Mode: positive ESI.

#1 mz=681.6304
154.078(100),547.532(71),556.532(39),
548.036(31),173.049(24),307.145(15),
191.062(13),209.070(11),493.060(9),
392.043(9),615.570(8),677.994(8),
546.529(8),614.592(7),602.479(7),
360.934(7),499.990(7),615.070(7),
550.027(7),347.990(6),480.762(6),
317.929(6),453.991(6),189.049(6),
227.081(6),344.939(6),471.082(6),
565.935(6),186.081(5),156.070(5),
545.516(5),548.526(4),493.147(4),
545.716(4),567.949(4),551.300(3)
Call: Candidate ion formulas, none certain: C45H81N2O2+ (62% of fragment height). Retention 61 s.

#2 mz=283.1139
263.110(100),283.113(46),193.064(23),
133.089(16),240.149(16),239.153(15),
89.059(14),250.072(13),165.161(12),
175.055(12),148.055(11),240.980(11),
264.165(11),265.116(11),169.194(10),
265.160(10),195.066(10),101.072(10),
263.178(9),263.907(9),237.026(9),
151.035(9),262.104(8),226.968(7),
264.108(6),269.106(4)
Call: Small ions: 101.072 C4H9N2O+, 89.059 C4H9O2+. Retention 108 s.

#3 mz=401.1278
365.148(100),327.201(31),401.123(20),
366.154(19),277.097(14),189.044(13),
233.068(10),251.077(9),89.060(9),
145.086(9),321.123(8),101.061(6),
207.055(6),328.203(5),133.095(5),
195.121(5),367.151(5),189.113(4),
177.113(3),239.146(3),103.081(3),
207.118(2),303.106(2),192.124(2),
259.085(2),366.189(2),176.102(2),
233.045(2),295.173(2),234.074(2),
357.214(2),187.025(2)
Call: Precursor loses HCl to 365.148. Small ions: 89.060 C4H9O2+. Retention 139 s.

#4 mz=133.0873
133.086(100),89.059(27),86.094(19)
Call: Tentative composition C6H13O3+. A better scan would help confirm this. Retention 139 s.
Annotated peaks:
  m/z 89.059 C4H9O2+
  m/z 133.086 C6H13O3+ precursor
Possible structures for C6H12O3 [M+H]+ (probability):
  0.35 Paraldehyde, CC1OC(C)OC(C)O1
  0.65 none of these

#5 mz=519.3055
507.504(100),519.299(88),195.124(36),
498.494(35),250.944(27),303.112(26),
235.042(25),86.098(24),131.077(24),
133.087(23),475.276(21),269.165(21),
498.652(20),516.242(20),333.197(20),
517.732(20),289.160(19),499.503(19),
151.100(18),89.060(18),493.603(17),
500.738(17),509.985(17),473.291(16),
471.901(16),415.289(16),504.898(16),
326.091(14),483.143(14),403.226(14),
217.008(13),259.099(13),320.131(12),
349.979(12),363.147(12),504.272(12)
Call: Small ions: 89.060 C4H9O2+, 86.098 C5H12N+. Retention 153 s.

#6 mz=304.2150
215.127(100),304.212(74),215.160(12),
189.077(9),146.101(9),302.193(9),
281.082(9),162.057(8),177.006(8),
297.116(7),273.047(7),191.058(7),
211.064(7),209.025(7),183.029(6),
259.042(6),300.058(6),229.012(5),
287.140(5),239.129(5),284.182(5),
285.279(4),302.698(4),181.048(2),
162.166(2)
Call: C15H30NO5+; most likely C15H30NO5 as [M]+. No structure assigned. A better scan would help confirm this. Retention 158 s.
Annotated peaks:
  m/z 189.077 C8H13O5+
  m/z 215.127 C11H19O4+
  m/z 304.212 C15H30NO5+ precursor
Possible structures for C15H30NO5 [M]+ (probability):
  0.11 C[N+](C)(CCO)CCOC(=O)CCCCCCCC(=O)O (in silico)
  0.89 none of these

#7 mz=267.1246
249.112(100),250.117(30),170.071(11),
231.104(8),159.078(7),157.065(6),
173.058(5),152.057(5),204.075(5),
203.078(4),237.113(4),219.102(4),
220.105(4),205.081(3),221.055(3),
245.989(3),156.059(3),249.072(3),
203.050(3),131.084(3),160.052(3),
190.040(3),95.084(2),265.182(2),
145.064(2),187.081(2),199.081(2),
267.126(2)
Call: Tentative composition C14H19O5+. A better scan would help confirm this. Retention 164 s.
Annotated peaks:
  m/z 157.065 C11H9O+
  m/z 219.102 C13H15O3+
  m/z 231.104 C14H15O3+
  m/z 237.113 C13H17O4+
  m/z 249.112 C14H17O4+

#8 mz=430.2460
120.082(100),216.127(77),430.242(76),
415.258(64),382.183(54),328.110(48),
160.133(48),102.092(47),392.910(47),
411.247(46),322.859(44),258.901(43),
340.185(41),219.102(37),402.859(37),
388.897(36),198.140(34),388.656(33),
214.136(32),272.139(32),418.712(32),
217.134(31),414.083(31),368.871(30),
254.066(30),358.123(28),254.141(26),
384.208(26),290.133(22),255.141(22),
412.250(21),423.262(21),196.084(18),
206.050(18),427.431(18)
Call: Tentative composition C21H36NO8+. A better scan would help confirm this. Some main peaks are unassigned, so the spectrum may be mixed. Retention 180 s.

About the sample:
Organism or sample type: Homo sapiens
Instrument: maXis
Preparation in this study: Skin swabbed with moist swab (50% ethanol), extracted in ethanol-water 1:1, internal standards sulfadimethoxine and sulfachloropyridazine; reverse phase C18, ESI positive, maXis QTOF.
Extract: ethanol-water 1:1
Material: facial skin swab
Clinical group: healthy
Method: C18 reverse phase, ESI positive, maXis
Title: Shiseido skin samples
Repository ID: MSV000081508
